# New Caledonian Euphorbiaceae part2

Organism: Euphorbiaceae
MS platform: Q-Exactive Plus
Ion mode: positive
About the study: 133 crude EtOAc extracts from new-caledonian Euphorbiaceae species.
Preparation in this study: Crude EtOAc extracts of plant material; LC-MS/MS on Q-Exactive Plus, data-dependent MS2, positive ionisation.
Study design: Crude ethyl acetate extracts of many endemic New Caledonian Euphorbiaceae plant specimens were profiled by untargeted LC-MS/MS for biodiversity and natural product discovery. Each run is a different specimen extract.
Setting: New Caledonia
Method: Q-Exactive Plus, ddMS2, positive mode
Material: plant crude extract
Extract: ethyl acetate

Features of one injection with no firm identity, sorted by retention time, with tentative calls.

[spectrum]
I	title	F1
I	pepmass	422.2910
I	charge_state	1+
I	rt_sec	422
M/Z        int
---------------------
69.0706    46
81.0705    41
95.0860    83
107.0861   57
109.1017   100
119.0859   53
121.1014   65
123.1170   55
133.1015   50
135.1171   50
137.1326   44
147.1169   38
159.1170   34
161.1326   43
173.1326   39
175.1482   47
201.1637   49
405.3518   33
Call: Fragments with one fitting formula: 123.1170 C9H15+, 119.0859 C9H11+, 109.1017 C8H13+, 107.0861 C8H11+, 95.0860 C7H11+.

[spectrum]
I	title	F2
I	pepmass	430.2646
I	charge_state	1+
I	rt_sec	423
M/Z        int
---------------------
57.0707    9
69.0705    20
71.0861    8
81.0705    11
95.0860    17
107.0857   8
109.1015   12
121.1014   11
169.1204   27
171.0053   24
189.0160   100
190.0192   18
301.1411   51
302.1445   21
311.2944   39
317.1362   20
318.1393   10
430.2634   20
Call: Likely formula C24H38O5 ([M+Na]+, ion C24H38NaO5+). What was isolated is the M+1 isotope of that ion. Estimated probability 0.81.

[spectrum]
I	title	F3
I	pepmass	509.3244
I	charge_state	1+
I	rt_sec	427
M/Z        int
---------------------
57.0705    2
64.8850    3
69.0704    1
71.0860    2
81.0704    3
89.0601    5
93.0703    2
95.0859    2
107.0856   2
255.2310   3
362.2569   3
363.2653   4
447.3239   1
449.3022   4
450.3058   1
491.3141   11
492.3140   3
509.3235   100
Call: Fragments with one fitting formula: 107.0856 C8H11+, 95.0859 C7H11+, 89.0601 C4H9O2+, 81.0704 C6H9+, 57.0705 C4H9+. Often a marker: 89.0601 (polyethylene glycol unit); isomers are possible.

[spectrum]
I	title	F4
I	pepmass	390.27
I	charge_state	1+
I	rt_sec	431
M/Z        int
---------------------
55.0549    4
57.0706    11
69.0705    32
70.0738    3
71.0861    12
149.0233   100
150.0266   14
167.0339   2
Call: Fragments with one fitting formula: 71.0861 C5H11+, 69.0705 C5H9+.

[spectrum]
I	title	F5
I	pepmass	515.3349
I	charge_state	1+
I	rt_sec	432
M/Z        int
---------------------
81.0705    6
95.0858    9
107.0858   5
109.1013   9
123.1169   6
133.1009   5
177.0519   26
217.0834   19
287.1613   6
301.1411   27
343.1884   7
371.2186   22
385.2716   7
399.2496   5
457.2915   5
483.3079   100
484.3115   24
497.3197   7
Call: Fragments with one fitting formula: 123.1169 C9H15+, 109.1013 C8H13+, 95.0858 C7H11+, 81.0705 C6H9+.

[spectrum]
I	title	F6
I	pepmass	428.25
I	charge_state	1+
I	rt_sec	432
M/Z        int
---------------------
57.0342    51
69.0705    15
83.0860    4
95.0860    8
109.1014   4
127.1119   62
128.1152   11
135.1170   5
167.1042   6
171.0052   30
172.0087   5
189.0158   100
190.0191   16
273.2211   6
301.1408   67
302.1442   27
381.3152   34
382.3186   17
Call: Ion formula probably C24H36NaO5+. What was isolated is the M+1 isotope of that ion. Estimated probability 0.63.

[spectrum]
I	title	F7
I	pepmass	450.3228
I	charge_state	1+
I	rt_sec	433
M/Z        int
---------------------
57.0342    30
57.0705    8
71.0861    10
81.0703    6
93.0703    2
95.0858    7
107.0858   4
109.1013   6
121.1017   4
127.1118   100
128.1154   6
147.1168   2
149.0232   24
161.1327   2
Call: Fragments with one fitting formula: 127.1118 C8H15O+, 109.1013 C8H13+, 95.0858 C7H11+, 71.0861 C5H11+, 57.0705 C4H9+.

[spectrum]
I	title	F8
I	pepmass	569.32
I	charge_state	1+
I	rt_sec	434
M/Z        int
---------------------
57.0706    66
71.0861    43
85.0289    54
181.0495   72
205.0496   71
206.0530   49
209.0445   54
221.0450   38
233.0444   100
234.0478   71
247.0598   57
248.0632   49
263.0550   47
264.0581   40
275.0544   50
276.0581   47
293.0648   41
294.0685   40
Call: Fragments with one fitting formula: 85.0289 C4H5O2+, 71.0861 C5H11+.

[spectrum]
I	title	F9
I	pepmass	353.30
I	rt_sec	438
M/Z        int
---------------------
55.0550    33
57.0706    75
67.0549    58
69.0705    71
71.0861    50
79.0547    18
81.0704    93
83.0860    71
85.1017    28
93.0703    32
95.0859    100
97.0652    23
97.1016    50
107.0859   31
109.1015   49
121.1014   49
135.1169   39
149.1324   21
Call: Fragments with one fitting formula: 95.0859 C7H11+, 83.0860 C6H11+, 81.0704 C6H9+, 69.0705 C5H9+, 67.0549 C5H7+.

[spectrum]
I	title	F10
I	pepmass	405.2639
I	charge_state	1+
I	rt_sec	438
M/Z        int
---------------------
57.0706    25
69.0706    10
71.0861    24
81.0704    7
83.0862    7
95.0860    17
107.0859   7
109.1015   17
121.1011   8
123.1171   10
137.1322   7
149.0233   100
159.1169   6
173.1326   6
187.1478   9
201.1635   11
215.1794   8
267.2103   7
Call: Fragments with one fitting formula: 123.1171 C9H15+, 109.1015 C8H13+, 95.0860 C7H11+, 81.0704 C6H9+, 71.0861 C5H11+.

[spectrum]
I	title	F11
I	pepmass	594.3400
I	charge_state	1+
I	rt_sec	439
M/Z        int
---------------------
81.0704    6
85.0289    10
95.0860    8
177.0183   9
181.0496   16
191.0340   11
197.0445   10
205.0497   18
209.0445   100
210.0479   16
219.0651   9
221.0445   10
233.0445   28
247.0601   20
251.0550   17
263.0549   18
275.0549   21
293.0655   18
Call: Fragments with one fitting formula: 95.0860 C7H11+, 85.0289 C4H5O2+, 81.0704 C6H9+.

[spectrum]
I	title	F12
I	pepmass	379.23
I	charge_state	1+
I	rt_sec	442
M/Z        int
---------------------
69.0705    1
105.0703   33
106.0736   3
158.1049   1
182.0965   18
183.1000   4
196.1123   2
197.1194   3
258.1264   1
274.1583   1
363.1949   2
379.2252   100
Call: Fragments with one fitting formula: 105.0703 C8H9+.

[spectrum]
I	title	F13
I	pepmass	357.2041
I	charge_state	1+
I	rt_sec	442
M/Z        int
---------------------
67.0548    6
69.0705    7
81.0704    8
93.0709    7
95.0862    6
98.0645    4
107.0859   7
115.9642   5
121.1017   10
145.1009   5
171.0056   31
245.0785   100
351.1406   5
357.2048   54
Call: Fragments with one fitting formula: 107.0859 C8H11+, 81.0704 C6H9+, 69.0705 C5H9+, 67.0548 C5H7+.

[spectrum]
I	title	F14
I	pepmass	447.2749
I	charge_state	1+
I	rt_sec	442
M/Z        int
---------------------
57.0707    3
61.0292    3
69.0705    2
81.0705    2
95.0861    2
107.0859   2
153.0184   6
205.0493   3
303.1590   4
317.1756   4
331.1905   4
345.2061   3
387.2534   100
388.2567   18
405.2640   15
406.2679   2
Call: No confident match or formula.

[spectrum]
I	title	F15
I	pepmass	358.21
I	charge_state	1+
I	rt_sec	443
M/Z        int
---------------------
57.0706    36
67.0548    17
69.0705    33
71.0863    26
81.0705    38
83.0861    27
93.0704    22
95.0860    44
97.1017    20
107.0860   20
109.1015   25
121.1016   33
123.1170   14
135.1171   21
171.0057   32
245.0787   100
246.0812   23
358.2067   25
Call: Fragments with one fitting formula: 109.1015 C8H13+, 95.0860 C7H11+, 83.0861 C6H11+, 81.0705 C6H9+, 69.0705 C5H9+.

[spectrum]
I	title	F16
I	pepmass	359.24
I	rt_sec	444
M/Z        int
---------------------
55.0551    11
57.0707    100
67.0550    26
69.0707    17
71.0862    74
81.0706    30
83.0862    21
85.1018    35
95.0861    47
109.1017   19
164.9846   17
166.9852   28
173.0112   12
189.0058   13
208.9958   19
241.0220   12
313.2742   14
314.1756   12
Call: Fragments with one fitting formula: 109.1017 C8H13+, 95.0861 C7H11+, 85.1018 C6H13+, 83.0862 C6H11+, 81.0706 C6H9+.

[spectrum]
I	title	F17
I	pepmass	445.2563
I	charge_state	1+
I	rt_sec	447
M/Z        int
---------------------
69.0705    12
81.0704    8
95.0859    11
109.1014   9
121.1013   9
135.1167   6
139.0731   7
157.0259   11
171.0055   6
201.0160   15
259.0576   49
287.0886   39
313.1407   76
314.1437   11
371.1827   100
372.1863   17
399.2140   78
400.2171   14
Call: Fragments with one fitting formula: 135.1167 C10H15+, 109.1014 C8H13+, 95.0859 C7H11+, 81.0704 C6H9+, 69.0705 C5H9+.

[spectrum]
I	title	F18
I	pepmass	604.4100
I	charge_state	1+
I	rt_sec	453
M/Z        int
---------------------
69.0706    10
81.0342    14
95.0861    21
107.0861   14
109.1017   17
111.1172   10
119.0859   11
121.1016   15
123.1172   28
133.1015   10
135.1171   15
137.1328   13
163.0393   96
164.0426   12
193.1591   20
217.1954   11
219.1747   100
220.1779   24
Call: Fragments with one fitting formula: 135.1171 C10H15+, 123.1172 C9H15+, 109.1017 C8H13+, 107.0861 C8H11+, 95.0861 C7H11+.

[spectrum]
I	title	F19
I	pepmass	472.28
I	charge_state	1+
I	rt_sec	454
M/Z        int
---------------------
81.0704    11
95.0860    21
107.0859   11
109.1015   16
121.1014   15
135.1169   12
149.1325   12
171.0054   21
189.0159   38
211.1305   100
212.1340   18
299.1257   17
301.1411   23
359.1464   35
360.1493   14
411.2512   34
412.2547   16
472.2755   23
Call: Fragments with one fitting formula: 149.1325 C11H17+, 135.1169 C10H15+, 109.1015 C8H13+, 95.0860 C7H11+, 81.0704 C6H9+.

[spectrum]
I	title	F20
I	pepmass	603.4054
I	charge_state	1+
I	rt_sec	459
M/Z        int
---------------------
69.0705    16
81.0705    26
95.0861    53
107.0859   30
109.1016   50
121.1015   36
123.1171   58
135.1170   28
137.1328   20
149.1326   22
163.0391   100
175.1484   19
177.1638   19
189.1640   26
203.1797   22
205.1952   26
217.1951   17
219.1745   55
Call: Fragments with one fitting formula: 135.1170 C10H15+, 123.1171 C9H15+, 109.1016 C8H13+, 107.0859 C8H11+, 95.0861 C7H11+.

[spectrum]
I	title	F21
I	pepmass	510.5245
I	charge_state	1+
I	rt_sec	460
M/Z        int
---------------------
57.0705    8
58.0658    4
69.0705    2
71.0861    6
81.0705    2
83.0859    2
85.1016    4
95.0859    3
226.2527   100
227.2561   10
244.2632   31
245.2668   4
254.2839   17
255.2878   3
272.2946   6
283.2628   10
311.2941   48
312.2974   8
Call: Fragments with one fitting formula: 71.0861 C5H11+, 57.0705 C4H9+.

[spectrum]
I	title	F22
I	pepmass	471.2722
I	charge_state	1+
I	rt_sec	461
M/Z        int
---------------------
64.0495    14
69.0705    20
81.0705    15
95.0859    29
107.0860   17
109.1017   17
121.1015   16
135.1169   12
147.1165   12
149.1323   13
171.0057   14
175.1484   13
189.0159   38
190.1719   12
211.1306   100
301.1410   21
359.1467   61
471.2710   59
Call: Fragments with one fitting formula: 109.1017 C8H13+, 107.0860 C8H11+, 95.0859 C7H11+, 81.0705 C6H9+, 69.0705 C5H9+.

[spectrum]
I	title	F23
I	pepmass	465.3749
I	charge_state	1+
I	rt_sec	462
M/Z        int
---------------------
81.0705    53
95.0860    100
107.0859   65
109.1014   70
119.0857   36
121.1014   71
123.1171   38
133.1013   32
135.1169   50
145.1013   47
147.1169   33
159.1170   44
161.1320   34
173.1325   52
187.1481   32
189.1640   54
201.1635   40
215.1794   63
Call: Fragments with one fitting formula: 173.1325 C13H17+, 109.1014 C8H13+, 107.0859 C8H11+, 95.0860 C7H11+, 81.0705 C6H9+.

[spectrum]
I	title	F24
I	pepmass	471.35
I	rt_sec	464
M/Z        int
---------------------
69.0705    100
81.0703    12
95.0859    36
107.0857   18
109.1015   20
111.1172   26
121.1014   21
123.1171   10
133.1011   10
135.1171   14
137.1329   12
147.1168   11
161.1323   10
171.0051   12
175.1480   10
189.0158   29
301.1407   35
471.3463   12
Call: Fragments with one fitting formula: 111.1172 C8H15+, 109.1015 C8H13+, 107.0857 C8H11+, 95.0859 C7H11+, 69.0705 C5H9+.

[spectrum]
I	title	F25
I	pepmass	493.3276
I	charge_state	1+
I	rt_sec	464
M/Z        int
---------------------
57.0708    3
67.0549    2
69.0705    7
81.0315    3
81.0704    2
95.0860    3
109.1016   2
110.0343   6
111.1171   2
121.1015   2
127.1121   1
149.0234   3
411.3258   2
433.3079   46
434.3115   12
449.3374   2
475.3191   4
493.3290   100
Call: Fragments with one fitting formula: 111.1171 C8H15+, 109.1016 C8H13+, 95.0860 C7H11+, 69.0705 C5H9+.
